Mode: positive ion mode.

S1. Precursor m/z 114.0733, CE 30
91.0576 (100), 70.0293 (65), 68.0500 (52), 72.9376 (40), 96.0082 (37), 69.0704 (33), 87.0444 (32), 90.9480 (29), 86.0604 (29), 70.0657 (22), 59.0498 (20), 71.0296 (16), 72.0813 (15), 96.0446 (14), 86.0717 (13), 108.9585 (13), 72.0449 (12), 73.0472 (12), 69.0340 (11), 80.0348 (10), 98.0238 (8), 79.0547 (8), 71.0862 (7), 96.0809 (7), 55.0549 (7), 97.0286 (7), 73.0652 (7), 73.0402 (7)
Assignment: Formula: undetermined. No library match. The spectrum may be mixed. RT 5.5 min.

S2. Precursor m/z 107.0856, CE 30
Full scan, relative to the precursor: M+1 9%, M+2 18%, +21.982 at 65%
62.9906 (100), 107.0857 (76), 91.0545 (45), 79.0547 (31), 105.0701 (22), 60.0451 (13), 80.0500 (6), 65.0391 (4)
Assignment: Composition C8H11+; not identified further. May be an in-source fragment. RT 5.5 min.

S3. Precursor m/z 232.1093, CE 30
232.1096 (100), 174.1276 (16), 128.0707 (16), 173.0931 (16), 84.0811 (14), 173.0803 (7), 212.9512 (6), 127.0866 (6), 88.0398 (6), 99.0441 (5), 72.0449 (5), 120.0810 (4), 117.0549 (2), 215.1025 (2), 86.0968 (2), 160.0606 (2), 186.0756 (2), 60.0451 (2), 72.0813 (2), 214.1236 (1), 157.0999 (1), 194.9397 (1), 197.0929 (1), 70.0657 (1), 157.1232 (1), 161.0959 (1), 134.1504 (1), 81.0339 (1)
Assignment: Small ions: 157.1232 C9H17O2+, 128.0707 C6H10NO2+, 120.0810 C8H10N+, 99.0441 C5H7O2+, 88.0398 C3H6NO2+, 86.0968 C5H12N+, 84.0811 C5H10N+, 81.0339 C5H5O+, 72.0813 C4H10N+, 72.0449 C3H6NO+, 70.0657 C4H8N+, 60.0451 C2H6NO+. Formula: undetermined. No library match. The spectrum may be mixed. RT 5.3 min.

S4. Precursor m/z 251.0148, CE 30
74.0064 (100, C2H4NS+), 132.0112 (38, C4H6NO2S+), 150.0217 (26, C4H8NO3S+), 177.9989 (19, C5H8NO2S2+ (loss of C2H3NO2)), 122.0271 (18, C3H8NO2S+), 148.0059 (18, C4H6NO3S+), 102.0010 (18, C3H4NOS+), 193.0855 (14), 131.9943 (10, C4H6NS2+), 104.1071 (8), 104.0167 (8, C3H6NOS+), 76.0220 (5, C2H6NS+), 152.0463 (4)
Assignment: Best ion formula, uncertain: C7H11N2O4S2+. Estimated probability 0.80. RT 5.5 min.
Possible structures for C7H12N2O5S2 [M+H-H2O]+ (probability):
- NC(CSSCC(NC=O)C(=O)O)C(=O)O (in silico): 0.18
- something else: 0.82

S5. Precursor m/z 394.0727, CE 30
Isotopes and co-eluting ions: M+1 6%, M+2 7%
245.0589 (100, C9H13N2O4S+), 279.0462 (97), 394.0736 (79, C13H20N3O7S2+ precursor), 116.0707 (78, C5H10NO2+), 213.0862 (49), 70.0657 (41, C4H8N+), 366.0782 (25, C12H20N3O6S2+ (loss of CO)), 143.0815 (21, C6H11N2O2+), 98.0604 (20, C5H8NO+), 169.0971 (19, C8H13N2O2+), 153.0480 (16, C7H9N2S+), 126.0548 (12, C6H8NO2+), 199.0533 (7, C8H11N2O2S+), 149.0227 (6), 150.0261 (6), 246.0622 (5), 214.0924 (5), 348.0680 (5, C12H18N3O5S2+ (loss of CH2O2)), 148.0056 (4, C4H6NO3S+), 278.0373 (4, C6H16NO7S2+), 167.0813 (4, C8H11N2O2+), 280.0488 (4), 114.0555 (4), 125.0705 (4), 321.0534 (4), 125.8976 (3), 245.1228 (3), 271.1127 (3)
Assignment: Best ion formula, uncertain: C13H20N3O7S2+. This ion alone may not settle the call. Estimated probability 0.68. RT 5.2 min.

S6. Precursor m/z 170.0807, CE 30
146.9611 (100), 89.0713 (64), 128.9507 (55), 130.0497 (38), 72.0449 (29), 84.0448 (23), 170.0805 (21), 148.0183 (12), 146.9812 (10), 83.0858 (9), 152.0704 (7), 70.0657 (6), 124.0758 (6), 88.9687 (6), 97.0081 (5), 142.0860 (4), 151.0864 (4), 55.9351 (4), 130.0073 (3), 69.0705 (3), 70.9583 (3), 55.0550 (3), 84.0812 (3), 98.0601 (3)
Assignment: Best ion formula, uncertain: C8H12NO3+. This ion alone may not settle the call. Some main peaks are unassigned, so the spectrum may be mixed. The spectrum may be mixed. RT 5.4 min.

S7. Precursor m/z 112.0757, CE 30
70.0293 (100, C3H4NO+ (loss of C3H6)), 69.0704 (91, C5H9+ (loss of HNCO)), 96.0083 (59), 112.0758 (58, C6H10NO+ precursor), 97.0097 (32), 98.0074 (31), 68.0500 (31, C4H6N+ (loss of C2H4O)), 55.0549 (28, C4H7+ (loss of C2H3NO)), 70.0656 (27, C4H8N+ (loss of C2H2O)), 88.0045 (20), 84.0812 (18, C5H10N+ (loss of CO)), 89.0022 (17), 95.0243 (16), 84.0448 (12, C4H6NO+ (loss of C2H4)), 67.0548 (12, C5H7+ (loss of CH3NO)), 96.0445 (11, C5H6NO+ (loss of CH4)), 70.0738 (11), 56.0502 (10, C3H6N+ (loss of C3H4O)), 94.0289 (10), 83.0608 (10), 69.0341 (10, C4H5O+ (loss of C2H5N)), 79.0183 (8), 83.0494 (8, C5H7O+ (loss of CH3N)), 95.0605 (8), 95.0493 (8, C6H7O+ (loss of NH3)), 88.0235 (8), 56.9655 (7), 82.0529 (6)
Assignment: C6H10NO+; most likely C6H9NO as [M+H]+. No structure assigned. Estimated probability 0.85. The spectrum may be mixed. RT 5.5 min.

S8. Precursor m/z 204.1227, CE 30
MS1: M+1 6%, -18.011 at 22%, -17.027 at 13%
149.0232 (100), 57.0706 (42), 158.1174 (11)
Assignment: Composition C9H18NO4+; not identified further. Some main peaks are unassigned, so the spectrum may be mixed. RT 5.3 min.

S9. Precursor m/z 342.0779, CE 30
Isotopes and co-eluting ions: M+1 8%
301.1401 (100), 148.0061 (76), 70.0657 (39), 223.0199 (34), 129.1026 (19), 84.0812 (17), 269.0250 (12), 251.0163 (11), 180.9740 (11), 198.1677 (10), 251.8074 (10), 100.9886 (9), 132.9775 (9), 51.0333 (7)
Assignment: Neutral losses: C3H9NO2 to 251.0163. Small ions: 129.1026 C6H13N2O+, 84.0812 C5H10N+, 70.0657 C4H8N+. Formula: undetermined. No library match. RT 5.6 min.

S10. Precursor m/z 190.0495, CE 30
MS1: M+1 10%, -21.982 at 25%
149.0231 (100, C8H5O3+ (loss of C2H3N)), 150.0263 (4), 166.9427 (3)
Assignment: Best ion formula, uncertain: C10H8NO3+. Estimated probability 0.57. RT 5.2 min.

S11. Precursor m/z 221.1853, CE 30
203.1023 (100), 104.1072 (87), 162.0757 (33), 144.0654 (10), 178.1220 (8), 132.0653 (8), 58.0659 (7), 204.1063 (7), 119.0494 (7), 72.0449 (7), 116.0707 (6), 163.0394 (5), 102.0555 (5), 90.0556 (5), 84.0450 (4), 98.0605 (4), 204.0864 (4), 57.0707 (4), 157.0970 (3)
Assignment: Small ions: 104.1072 C5H14NO+, 58.0659 C3H8N+. Formula: undetermined. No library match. The spectrum may be mixed. RT 5.4 min.

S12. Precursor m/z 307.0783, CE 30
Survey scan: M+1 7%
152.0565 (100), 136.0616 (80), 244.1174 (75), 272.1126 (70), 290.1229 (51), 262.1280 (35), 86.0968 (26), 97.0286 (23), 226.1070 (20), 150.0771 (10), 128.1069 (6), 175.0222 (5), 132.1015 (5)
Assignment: Small ions: 128.1069 C7H14NO+, 97.0286 C5H5O2+, 86.0968 C5H12N+. Formula: undetermined. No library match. RT 5.2 min.

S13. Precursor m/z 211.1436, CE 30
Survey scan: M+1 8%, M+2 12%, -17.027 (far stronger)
211.1440 (100, C11H19N2O2+ precursor), 86.0968 (38, C5H12N+), 70.0657 (23, C4H8N+), 98.0606 (11, C5H8NO+), 183.1494 (10, C10H19N2O+ (loss of CO)), 146.9619 (10), 128.9511 (5), 166.0867 (5, C9H12NO2+ (loss of C2H7N)), 164.1073 (5, C10H14NO+ (loss of CH5NO)), 147.1171 (5), 194.0811 (5), 165.1029 (4, C9H13N2O+ (loss of C2H6O)), 95.0858 (4, C7H11+), 81.0706 (4, C6H9+), 169.0981 (4, C8H13N2O2+ (loss of C3H6)), 135.1169 (4, C10H15+ (loss of CH4N2O2)), 193.9305 (4), 107.0492 (3, C7H7O+), 193.1228 (3), 166.1224 (3, C10H16NO+ (loss of CH3NO)), 192.1030 (3), 95.0498 (3, C6H7O+), 149.1335 (3), 170.0807 (3), 205.9275 (3), 84.0815 (3, C5H10N+), 109.1012 (3, C8H13+), 147.9456 (3)
Assignment: [M+H]+ of C11H18N2O2; probably Cyclo(proline-leucine), CC(C)CC1NC(=O)C2CCCN2C1=O or a near isomer. Estimated probability 0.80. RT 5.2 min.
Possible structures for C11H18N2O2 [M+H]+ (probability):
- Cyclo(proline-leucine), CC(C)CC1NC(=O)C2CCCN2C1=O: 0.46
- something else: 0.54

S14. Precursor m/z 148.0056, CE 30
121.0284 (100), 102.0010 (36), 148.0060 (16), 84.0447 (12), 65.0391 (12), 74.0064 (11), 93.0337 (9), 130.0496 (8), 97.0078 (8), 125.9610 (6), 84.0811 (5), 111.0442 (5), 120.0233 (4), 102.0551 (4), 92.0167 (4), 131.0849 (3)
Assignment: Neutral losses: CH2O2 to 102.0010, C2H2O3 to 74.0064. Small ions: 84.0447 C4H6NO+. Formula: undetermined. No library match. RT 5.6 min.

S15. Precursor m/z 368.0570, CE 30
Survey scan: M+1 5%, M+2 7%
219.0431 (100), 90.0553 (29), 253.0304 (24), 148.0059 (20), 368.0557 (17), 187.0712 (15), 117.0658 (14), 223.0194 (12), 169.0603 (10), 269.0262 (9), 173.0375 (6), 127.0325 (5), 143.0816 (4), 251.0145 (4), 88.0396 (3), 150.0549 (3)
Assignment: Small ions: 117.0658 C4H9N2O2+, 90.0553 C3H8NO2+. Formula: undetermined. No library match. RT 5.2 min.

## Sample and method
Species: Mus musculus
Mass spectrometer: Thermo Q Exactive Orbitrap
Method: positive mode
Treatment: unilateral ischemia-reperfusion (UIR)
Strain: C57BL/6
Material: kidney
Time: day 21 after surgery
This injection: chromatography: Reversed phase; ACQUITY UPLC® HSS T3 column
Dataset: The metabolomic resetting effect of FG4592 in AKI to CKD transition-day 21
